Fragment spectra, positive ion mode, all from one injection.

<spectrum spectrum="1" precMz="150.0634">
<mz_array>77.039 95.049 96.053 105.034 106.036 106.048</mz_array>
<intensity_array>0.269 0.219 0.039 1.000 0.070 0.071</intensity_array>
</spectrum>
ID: Composition C9H9O2+; not identified further. The selected precursor is its M+1 isotope peak. (p = 0.95). Observed at 0.1 min.

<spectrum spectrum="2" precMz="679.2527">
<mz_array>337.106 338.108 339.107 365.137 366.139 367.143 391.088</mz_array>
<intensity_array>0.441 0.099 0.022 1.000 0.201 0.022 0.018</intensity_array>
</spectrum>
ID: Ranked ion formulas (unconfirmed): C29H43O18+ 0.08. Observed at 0.1 min.

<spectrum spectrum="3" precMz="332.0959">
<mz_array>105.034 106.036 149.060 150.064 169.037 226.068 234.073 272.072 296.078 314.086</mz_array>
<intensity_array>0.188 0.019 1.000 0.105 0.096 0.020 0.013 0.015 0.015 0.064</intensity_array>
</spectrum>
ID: Likely N-acetylneuraminate, CC(=O)NC1C(O)CC(O)(C(=O)O)OC1C(O)C(O)CO or a close isomer (C11H19NO9, [M+Na]+). A better scan would help confirm this. (p = 0.77). Observed at 0.3 min.
Fragment ions: 314.086 = C11H17NNaO8+ (H2O lost); 169.037 = C4H9O7+ (C7H10NNaO2 lost); 149.060 = C9H9O2+ (C2H10NNaO7 lost); 105.034 = C7H5O+
Structure candidates for C11H19NO9 [M+Na]+, most likely first: N-acetylneuraminate, CC(=O)NC1C(O)CC(O)(C(=O)O)OC1C(O)C(O)CO, p=43%; Aceneuramic acid, CC(=O)NC(C(O)CC(=O)C(=O)O)C(O)C(O)C(O)CO, p=12%; CC(=O)NC(C(O)C(O)CO)C1OC(O)(C(=O)O)CC1O, p=5%; CC(=O)NC1C(O)CC(O)(C(=O)O)OC(C(O)CO)C1O, p=4%; CC(=O)NC1C(O)CC(O)(OC=O)OC1C(O)C(O)CO, p=4%; something else, p=32%

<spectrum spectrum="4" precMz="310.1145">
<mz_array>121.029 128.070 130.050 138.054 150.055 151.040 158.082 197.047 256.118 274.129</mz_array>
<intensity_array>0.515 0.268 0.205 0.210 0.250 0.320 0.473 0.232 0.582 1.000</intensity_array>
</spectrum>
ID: Best ion formula, uncertain: C11H20NO9+. (p = 0.84). Observed at 0.3 min.
Fragment ions: 197.047 = C9H9O5+ (C2H11NO4 lost); 158.082 = C7H12NO3+ (C4H8O6 lost); 151.040 = C8H7O3+ (C3H13NO6 lost); 150.055 = C8H8NO2+ (C3H12O7 lost); 138.054 = C7H8NO2+ (C4H12O7 lost); 130.050 = C5H8NO3+ (C6H12O6 lost); 128.070 = C6H10NO2+ (C5H10O7 lost); 121.029 = C7H5O2+ (C4H15NO7 lost)

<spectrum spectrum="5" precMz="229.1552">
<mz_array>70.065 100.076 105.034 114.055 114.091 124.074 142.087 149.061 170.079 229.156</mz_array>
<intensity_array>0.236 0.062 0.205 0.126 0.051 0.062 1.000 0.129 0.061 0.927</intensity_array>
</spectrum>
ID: [M]+ of C11H21N2O3; best candidate, uncertain: Tmap, CC(C(=O)N1CCCC1C(=O)[O-])[N+](C)(C)C. (p = 0.66). Observed at 0.4 min.
Fragment ions: 229.156 = C11H21N2O3+ precursor; 142.087 = C7H12NO2+ (C4H9NO lost); 114.091 = C6H12NO+ (C5H9NO2 lost); 114.055 = C5H8NO2+ (C6H13NO lost); 105.034 = C7H5O+ (C4H16N2O2 lost); 100.076 = C5H10NO+ (C6H11NO2 lost); 70.065 = C4H8N+ (C7H13NO3 lost)
Structure candidates, most likely first: Tmap, CC(C(=O)N1CCCC1C(=O)[O-])[N+](C)(C)C as [M]+, p=66%; C[N+](C)(C)CCC(=O)N1CCCC1C(=O)O as [M]+ (in silico), p=3%; something else, p=31%

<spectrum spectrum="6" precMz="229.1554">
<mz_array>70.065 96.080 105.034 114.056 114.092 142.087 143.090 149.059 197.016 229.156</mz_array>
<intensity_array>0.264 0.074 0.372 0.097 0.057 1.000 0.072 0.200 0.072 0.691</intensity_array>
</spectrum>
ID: Composition C11H21N2O3+; not identified further. A better scan would help confirm this. (p = 0.94). Observed at 0.4 min.
Fragment ions: 229.156 = C11H21N2O3+ precursor; 142.087 = C7H12NO2+ (C4H9NO lost); 114.092 = C6H12NO+ (C5H9NO2 lost); 114.056 = C5H8NO2+ (C6H13NO lost); 105.034 = C7H5O+ (C4H16N2O2 lost); 96.080 = C6H10N+ (C5H11NO3 lost); 70.065 = C4H8N+ (C7H13NO3 lost)
Structure candidates for C11H20N2O3 [M]+, most likely first: Tmap, CC(C(=O)N1CCCC1C(=O)[O-])[N+](C)(C)C, p=30%; something else, p=70%

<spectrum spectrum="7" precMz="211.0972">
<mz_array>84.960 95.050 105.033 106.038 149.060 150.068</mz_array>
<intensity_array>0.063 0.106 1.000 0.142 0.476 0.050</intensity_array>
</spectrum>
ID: Likely 2-(2-Hydroxyethoxy)ethyl benzoate, O=C(OCCOCCO)c1ccccc1 (C11H14O4, [M+H]+). (p = 0.75). Observed at 0.7 min.
Fragment ions: 149.060 = C9H9O2+ (C2H6O2 lost); 105.033 = C7H5O+ benzoyl; 95.050 = C6H7O+ (C5H8O3 lost)
Structure candidates for C11H14O4 [M+H]+, most likely first: 2-(2-Hydroxyethoxy)ethyl benzoate, O=C(OCCOCCO)c1ccccc1, p=75%; something else, p=25%

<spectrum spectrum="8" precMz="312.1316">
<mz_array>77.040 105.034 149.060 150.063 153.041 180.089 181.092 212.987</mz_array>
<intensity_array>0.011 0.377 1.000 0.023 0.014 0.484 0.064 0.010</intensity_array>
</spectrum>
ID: [M+H]+ of C12H17N5O5; best candidate, uncertain: N2,N2-Dimethylguanosine, CN(C)c1nc2c(ncn2C2OC(CO)C(O)C2O)c(=O)[nH]1. (p = 0.68). Observed at 0.7 min.
Fragment ions: 180.089 = C7H10N5O+ (C5H8O4 lost); 149.060 = C9H9O2+ (C3H9N5O3 lost); 105.034 = C7H5O+
Structure candidates for C12H17N5O5 [M+H]+, most likely first: N2,N2-Dimethylguanosine, CN(C)c1nc2c(ncn2C2OC(CO)C(O)C2O)c(=O)[nH]1, p=68%; something else, p=32%

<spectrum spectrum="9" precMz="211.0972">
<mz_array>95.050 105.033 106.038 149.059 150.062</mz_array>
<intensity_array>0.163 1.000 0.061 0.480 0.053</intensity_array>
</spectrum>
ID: Likely 2-(2-Hydroxyethoxy)ethyl benzoate, O=C(OCCOCCO)c1ccccc1 (C11H14O4, [M+H]+). Class: Benzene and substituted derivatives. (p = 0.75). Observed at 0.8 min.
Fragment ions: 149.059 = C9H9O2+ (C2H6O2 lost); 105.033 = C7H5O+ benzoyl; 95.050 = C6H7O+ (C5H8O3 lost)
Structure candidates for C11H14O4 [M+H]+, most likely first: 2-(2-Hydroxyethoxy)ethyl benzoate, O=C(OCCOCCO)c1ccccc1, p=75%; something else, p=25%

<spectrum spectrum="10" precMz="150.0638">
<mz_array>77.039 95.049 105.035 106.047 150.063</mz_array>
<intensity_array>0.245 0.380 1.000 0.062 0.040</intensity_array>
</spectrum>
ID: Composition C9H9O2+; not identified further. The selected precursor is its M+1 isotope peak. (p = 0.97). Observed at 1.2 min.

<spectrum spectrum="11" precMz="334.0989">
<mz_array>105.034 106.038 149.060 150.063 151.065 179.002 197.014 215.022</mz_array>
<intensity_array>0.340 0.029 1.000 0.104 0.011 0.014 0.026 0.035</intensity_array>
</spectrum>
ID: Not annotated. Observed at 2.2 min.

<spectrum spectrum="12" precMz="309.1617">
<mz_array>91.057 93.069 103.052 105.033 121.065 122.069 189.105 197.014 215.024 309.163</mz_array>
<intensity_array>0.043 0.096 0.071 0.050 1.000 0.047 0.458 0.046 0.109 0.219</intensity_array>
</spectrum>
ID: C19H21N2O2+; most likely C19H20N2O2 as [M+H]+. No structure assigned. (p = 0.83). Observed at 2.8 min.
Fragment ions: 309.163 = C19H21N2O2+ precursor; 189.105 = C11H13N2O+ (C8H8O lost); 121.065 = C8H9O+ (C11H12N2O lost); 105.033 = C7H5O+; 93.069 = C7H9+

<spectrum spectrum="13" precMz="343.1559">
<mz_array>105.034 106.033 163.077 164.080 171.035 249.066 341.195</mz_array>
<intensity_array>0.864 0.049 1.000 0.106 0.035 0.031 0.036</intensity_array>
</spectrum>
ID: [M+H]+ of C20H22O5; best candidate, uncertain: Di(propylene glycol) dibenzoate, CC(COCC(C)OC(=O)c1ccccc1)OC(=O)c1ccccc1. (p = 0.61). Observed at 3.0 min.
Fragment ions: 163.077 = C10H11O2+ (C10H12O3 lost); 105.034 = C7H5O+
Structure candidates for C20H22O5 [M+H]+, most likely first: Di(propylene glycol) dibenzoate, CC(COCC(C)OC(=O)c1ccccc1)OC(=O)c1ccccc1, p=61%; 2-(2-benzoyloxypropoxy)propyl benzoate, CC(COC(=O)c1ccccc1)OCC(C)OC(=O)c1ccccc1, p=11%; 3-(3-benzoyloxypropoxy)propyl benzoate, O=C(OCCCOCCCOC(=O)c1ccccc1)c1ccccc1, p=10%; 2-(1-benzoyloxypropan-2-yloxy)propyl benzoate, CC(COC(=O)c1ccccc1)OC(C)COC(=O)c1ccccc1, p=9%; something else, p=9%

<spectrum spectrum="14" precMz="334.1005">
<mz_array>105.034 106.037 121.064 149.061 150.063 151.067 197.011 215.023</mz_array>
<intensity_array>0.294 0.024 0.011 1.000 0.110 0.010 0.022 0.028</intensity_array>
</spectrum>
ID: Not annotated. Observed at 3.0 min.

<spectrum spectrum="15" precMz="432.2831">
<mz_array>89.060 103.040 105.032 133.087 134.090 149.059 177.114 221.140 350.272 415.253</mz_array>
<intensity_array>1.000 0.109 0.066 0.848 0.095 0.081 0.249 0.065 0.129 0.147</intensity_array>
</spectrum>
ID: Likely Nonaethylene glycol, OCCOCCOCCOCCOCCOCCOCCOCCOCCO (C18H38O10, [M+NH4]+). Class: Organooxygen compounds. (p = 0.86). Observed at 3.0 min.
Fragment ions: 415.253 = C18H39O10+ (NH3 lost); 221.140 = C10H21O5+; 177.114 = C8H17O4+; 149.059 = C9H9O2+; 133.087 = C6H13O3+; 103.040 = C4H7O3+; 89.060 = C4H9O2+
Structure candidates for C18H38O10 [M+NH4]+, most likely first: Nonaethylene glycol, OCCOCCOCCOCCOCCOCCOCCOCCOCCO, p=86%; something else, p=14%

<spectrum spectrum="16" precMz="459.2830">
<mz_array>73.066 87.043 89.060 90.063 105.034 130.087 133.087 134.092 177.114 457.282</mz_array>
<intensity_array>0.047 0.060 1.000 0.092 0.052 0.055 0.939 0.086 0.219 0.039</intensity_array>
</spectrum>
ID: Likely decaethylene glycol, OCCOCCOCCOCCOCCOCCOCCOCCOCCOCCO (C20H42O11, [M+H]+). (p = 0.89). Observed at 3.1 min.
Fragment ions: 177.114 = C8H17O4+; 133.087 = C6H13O3+; 105.034 = C7H5O+; 89.060 = C4H9O2+; 87.043 = C4H7O2+; 73.066 = C4H9O+
Structure candidates for C20H42O11 [M+H]+, most likely first: decaethylene glycol, OCCOCCOCCOCCOCCOCCOCCOCCOCCOCCO, p=89%; something else, p=11%

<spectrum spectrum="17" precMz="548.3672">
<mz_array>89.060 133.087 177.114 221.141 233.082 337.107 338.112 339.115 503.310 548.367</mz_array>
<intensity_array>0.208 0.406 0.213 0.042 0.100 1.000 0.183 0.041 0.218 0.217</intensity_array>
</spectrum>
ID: Best ion formula, uncertain: C24H54NO12+. A better scan would help confirm this. Observed at 3.2 min.

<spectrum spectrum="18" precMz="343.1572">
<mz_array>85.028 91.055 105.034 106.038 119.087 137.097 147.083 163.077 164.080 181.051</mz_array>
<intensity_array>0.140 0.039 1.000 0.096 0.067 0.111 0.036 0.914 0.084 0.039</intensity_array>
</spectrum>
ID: [M+H]+ of C20H22O5; best candidate, uncertain: Di(propylene glycol) dibenzoate, CC(COCC(C)OC(=O)c1ccccc1)OC(=O)c1ccccc1. Class: Benzene and substituted derivatives. (p = 0.59). Observed at 3.2 min.
Fragment ions: 163.077 = C10H11O2+ (C10H12O3 lost); 137.097 = C9H13O+; 119.087 = C9H11+; 105.034 = C7H5O+; 85.028 = C4H5O2+
Structure candidates for C20H22O5 [M+H]+, most likely first: Di(propylene glycol) dibenzoate, CC(COCC(C)OC(=O)c1ccccc1)OC(=O)c1ccccc1, p=59%; 2-(2-benzoyloxypropoxy)propyl benzoate, CC(COC(=O)c1ccccc1)OCC(C)OC(=O)c1ccccc1, p=11%; 3-(3-benzoyloxypropoxy)propyl benzoate, O=C(OCCCOCCCOC(=O)c1ccccc1)c1ccccc1, p=10%; 2-(1-benzoyloxypropan-2-yloxy)propyl benzoate, CC(COC(=O)c1ccccc1)OC(C)COC(=O)c1ccccc1, p=9%; something else, p=11%

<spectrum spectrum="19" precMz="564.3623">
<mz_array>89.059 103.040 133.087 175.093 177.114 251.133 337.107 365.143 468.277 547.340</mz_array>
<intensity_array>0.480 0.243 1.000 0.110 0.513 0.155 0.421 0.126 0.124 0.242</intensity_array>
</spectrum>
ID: Likely dodecaethylene glycol, OCCOCCOCCOCCOCCOCCOCCOCCOCCOCCOCCOCCO (C24H50O13, [M+NH4]+). A better scan would help confirm this. (p = 0.72). Observed at 3.3 min.
Fragment ions: 468.277 = C21H42NO10+ (C3H12O3 lost); 177.114 = C8H17O4+; 133.087 = C6H13O3+; 103.040 = C4H7O3+; 89.059 = C4H9O2+
Structure candidates for C24H50O13 [M+NH4]+, most likely first: dodecaethylene glycol, OCCOCCOCCOCCOCCOCCOCCOCCOCCOCCOCCOCCO, p=72%; COC(COCCOCCOCCOCCOCCOCCOCCOCCOCCOCCO)OC, p=10%; OCCOCCOCCOCCOCCOCCCCOCCOCCOCCOCCOCCOO, p=4%; something else, p=14%

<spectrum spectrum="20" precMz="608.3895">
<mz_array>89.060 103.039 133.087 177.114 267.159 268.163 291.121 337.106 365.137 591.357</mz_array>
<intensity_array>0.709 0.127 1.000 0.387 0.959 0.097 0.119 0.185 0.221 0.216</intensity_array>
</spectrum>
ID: Likely HO-PEG13-OH, OCCOCCOCCOCCOCCOCCOCCOCCOCCOCCOCCOCCOCCO (C26H54O14, [M+NH4]+). (p = 0.70). Observed at 3.4 min.
Fragment ions: 591.357 = C26H55O14+ (NH3 lost); 291.121 = C16H19O5+; 267.159 = C15H23O4+; 177.114 = C8H17O4+; 133.087 = C6H13O3+; 103.039 = C4H7O3+; 89.060 = C4H9O2+
Structure candidates for C26H54O14 [M+NH4]+, most likely first: HO-PEG13-OH, OCCOCCOCCOCCOCCOCCOCCOCCOCCOCCOCCOCCOCCO, p=70%; something else, p=30%

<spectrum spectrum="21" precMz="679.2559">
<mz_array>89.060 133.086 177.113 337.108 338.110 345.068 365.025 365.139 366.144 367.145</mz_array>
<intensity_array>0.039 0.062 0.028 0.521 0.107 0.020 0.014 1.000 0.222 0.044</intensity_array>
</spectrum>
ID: Best ion formula, uncertain: C38H40NaO10+. This ion alone may not settle the call. (p = 0.89). Observed at 3.5 min.

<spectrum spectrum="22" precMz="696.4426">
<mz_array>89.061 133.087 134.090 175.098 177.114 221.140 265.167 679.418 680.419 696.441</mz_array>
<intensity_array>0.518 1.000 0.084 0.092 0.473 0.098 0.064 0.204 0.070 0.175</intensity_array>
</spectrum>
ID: Likely HO-PEG15-OH, OCCOCCOCCOCCOCCOCCOCCOCCOCCOCCOCCOCCOCCOCCOCCO (C30H62O16, [M+NH4]+). Class: Organooxygen compounds. (p = 0.75). Observed at 3.5 min.
Fragment ions: 696.441 = C30H66NO16+ precursor; 679.418 = C30H63O16+ (NH3 lost); 265.167 = C12H25O6+; 221.140 = C10H21O5+; 177.114 = C8H17O4+; 175.098 = C8H15O4+; 133.087 = C6H13O3+; 89.061 = C4H9O2+
Structure candidates for C30H62O16 [M+NH4]+, most likely first: HO-PEG15-OH, OCCOCCOCCOCCOCCOCCOCCOCCOCCOCCOCCOCCOCCOCCOCCO, p=75%; something else, p=25%

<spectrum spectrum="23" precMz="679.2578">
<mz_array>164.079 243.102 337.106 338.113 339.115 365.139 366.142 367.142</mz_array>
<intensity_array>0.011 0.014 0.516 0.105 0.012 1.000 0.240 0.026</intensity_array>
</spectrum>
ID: Best ion formula, uncertain: C38H40NaO10+. This ion alone may not settle the call. (p = 0.73). Observed at 3.6 min.

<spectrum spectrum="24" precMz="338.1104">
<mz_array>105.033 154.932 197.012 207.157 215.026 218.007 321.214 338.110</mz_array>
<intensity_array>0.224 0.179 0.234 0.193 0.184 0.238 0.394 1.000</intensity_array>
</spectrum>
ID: Best ion formula, uncertain: C18H18NaO5+. The selected precursor is its M+1 isotope peak. Observed at 3.8 min.

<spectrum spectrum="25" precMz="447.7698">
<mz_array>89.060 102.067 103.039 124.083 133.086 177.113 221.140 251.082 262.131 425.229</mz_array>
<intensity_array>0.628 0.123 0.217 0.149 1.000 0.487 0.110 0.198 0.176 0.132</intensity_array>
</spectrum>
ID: Low-mass fragments fit 103.039 C4H7O3+, 89.060 C4H9O2+. Commonly read as 89.060 (polyethylene glycol unit), though other structures fit. Observed at 3.8 min.

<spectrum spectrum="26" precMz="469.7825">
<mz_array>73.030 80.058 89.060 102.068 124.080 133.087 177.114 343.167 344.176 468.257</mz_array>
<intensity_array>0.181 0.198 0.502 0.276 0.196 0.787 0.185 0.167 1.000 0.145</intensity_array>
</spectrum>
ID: Low-mass fragments fit 89.060 C4H9O2+, 73.030 C3H5O2+. Commonly read as 89.060 (polyethylene glycol unit), though other structures fit. Observed at 3.9 min.

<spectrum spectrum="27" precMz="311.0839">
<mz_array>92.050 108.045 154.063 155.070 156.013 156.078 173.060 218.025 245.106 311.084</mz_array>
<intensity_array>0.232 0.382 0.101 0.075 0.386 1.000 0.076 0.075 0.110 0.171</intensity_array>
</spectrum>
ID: Likely Sulfadimethoxine, COc1cc(NS(=O)(=O)c2ccc(N)cc2)nc(OC)n1 (C12H14N4O4S, [M+H]+). (p = 0.79). Observed at 3.9 min.
Fragment ions: 311.084 = C12H15N4O4S+ precursor; 245.106 = C12H13N4O2+ (H2O2S lost); 218.025 = C6H8N3O4S+ (C6H7N lost); 156.078 = C6H10N3O2+ (C6H5NO2S lost); 156.013 = C6H6NO2S+ (C6H9N3O2 lost); 155.070 = C8H11O3+ (C4H4N4OS lost); 154.063 = C6H8N3O2+ (C6H7NO2S lost); 108.045 = C6H6NO+; 92.050 = C6H6N+
Structure candidates for C12H14N4O4S [M+H]+, most likely first: Sulfadimethoxine, COc1cc(NS(=O)(=O)c2ccc(N)cc2)nc(OC)n1, p=79%; sulphamoprine, COc1cc(OC)nc(NS(=O)(=O)c2ccc(N)cc2)n1, p=9%; Sulfadoxine, COc1ncnc(NS(=O)(=O)c2ccc(N)cc2)c1OC, p=5%; something else, p=7%

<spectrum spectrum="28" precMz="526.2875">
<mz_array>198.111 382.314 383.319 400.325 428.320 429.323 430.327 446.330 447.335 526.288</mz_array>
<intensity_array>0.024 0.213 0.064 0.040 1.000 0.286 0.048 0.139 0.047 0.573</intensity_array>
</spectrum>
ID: Best ion formula, uncertain: C27H44NO7S+. (p = 0.53). Observed at 4.1 min.
Fragment ions: 526.288 = C27H44NO7S+ precursor; 446.330 = C27H44NO4+ (SO3 lost); 428.320 = C27H42NO3+ (H2O4S lost); 400.325 = C26H42NO2+ (CH2O5S lost)

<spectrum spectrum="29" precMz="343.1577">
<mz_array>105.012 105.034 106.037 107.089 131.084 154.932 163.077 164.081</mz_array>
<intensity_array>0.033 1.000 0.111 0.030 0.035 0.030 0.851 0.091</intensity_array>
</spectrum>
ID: [M+H]+ of C20H22O5; best candidate, uncertain: Di(propylene glycol) dibenzoate, CC(COCC(C)OC(=O)c1ccccc1)OC(=O)c1ccccc1. Class: Benzene and substituted derivatives. (p = 0.60). Observed at 4.1 min.
Fragment ions: 163.077 = C10H11O2+ (C10H12O3 lost); 105.034 = C7H5O+
Structure candidates for C20H22O5 [M+H]+, most likely first: Di(propylene glycol) dibenzoate, CC(COCC(C)OC(=O)c1ccccc1)OC(=O)c1ccccc1, p=60%; 2-(2-benzoyloxypropoxy)propyl benzoate, CC(COC(=O)c1ccccc1)OCC(C)OC(=O)c1ccccc1, p=11%; 3-(3-benzoyloxypropoxy)propyl benzoate, O=C(OCCCOCCCOC(=O)c1ccccc1)c1ccccc1, p=10%; 2-(1-benzoyloxypropan-2-yloxy)propyl benzoate, CC(COC(=O)c1ccccc1)OC(C)COC(=O)c1ccccc1, p=9%; something else, p=10%

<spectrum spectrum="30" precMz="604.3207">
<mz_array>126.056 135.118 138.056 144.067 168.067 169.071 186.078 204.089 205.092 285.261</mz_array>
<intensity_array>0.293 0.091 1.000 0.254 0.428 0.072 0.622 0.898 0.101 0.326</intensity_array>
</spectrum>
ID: Ranked ion formulas (unconfirmed): C29H50NO10S+ 0.12. Low-mass fragments fit 135.118 C10H15+. Observed at 4.1 min.

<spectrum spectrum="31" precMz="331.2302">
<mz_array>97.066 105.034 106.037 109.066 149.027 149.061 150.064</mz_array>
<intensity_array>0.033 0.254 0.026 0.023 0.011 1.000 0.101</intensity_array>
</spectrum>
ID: Tentatively hydroxyprogesterone, CC(=O)C1(O)CCC2C3CCC4=CC(=O)CCC4(C)C3CCC21C or a related isomer (C21H30O3, [M+H]+). Class: Steroids and steroid derivatives. A better scan would help confirm this. (p = 0.55). Observed at 4.2 min.
Fragment ions: 149.061 = C9H9O2+ (C12H22O lost); 105.034 = C7H5O+
Structure candidates for C21H30O3 [M+H]+, most likely first: hydroxyprogesterone, CC(=O)C1(O)CCC2C3CCC4=CC(=O)CCC4(C)C3CCC21C, p=27%; 16alpha-hydroxyprogesterone, CC(=O)C1C(O)CC2C3CCC4=CC(=O)CCC4(C)C3CCC21C, p=20%; CC(=O)C1CCC2(O)C3CCC4=CC(=O)CCC4(C)C3CCC12C, p=5%; 15beta-Hydroxyprogesterone, CC(=O)C1CC(O)C2C3CCC4=CC(=O)CCC4(C)C3CCC12C, p=4%; 12b-hydroxy-pregn-4-en-3,20-dione, CC(=O)C1CCC2C3CCC4=CC(=O)CCC4(C)C3CC(O)C12C, p=4%; something else, p=40%

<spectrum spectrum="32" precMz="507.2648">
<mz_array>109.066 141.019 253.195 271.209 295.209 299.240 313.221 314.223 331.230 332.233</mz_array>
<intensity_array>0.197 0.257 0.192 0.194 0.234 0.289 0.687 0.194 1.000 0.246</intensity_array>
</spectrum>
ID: C27H39O9+; most likely C27H38O9 as [M+H]+. No structure assigned. A better scan would help confirm this. (p = 0.87). Observed at 4.2 min.
Fragment ions: 331.230 = C21H31O3+ (C6H8O6 lost); 299.240 = C21H31O+; 295.209 = C21H27O+; 271.209 = C19H27O+; 253.195 = C19H25+; 141.019 = C6H5O4+; 109.066 = C7H9O+
Structure candidates for C27H38O9 [M+H]+, most likely first: 11-Hydroxyprogesterone 11-glucuronide, CC(=O)C1CCC2C3CCC4=CC(=O)CCC4(C)C3C(OC3OC(C(=O)O)C(O)C(O)C3O)CC12C, p=21%; something else, p=79%

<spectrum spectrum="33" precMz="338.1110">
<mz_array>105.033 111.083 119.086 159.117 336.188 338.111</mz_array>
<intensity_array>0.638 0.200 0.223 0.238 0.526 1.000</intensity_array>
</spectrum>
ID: [M+Na]+ of C18H18O5; best candidate, uncertain: Diethylene glycol dibenzoate, O=C(OCCOCCOC(=O)c1ccccc1)c1ccccc1. The selected precursor is its M+1 isotope peak. (p = 0.64). Observed at 4.3 min.

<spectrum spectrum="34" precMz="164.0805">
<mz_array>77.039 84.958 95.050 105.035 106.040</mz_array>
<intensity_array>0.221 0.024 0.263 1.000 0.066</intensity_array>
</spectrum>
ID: Composition C10H11O2+; not identified further. The selected precursor is its M+1 isotope peak. (p = 0.94). Observed at 4.5 min.

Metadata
Species: Homo sapiens
Instrument: maXis
Study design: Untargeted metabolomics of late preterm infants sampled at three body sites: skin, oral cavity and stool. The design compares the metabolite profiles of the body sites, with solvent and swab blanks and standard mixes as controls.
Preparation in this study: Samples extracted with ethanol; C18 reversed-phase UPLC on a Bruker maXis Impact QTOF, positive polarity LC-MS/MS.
Method: C18 RP-UPLC maXis Impact positive mode
Clinical group: healthy late preterm infant
Material: feces
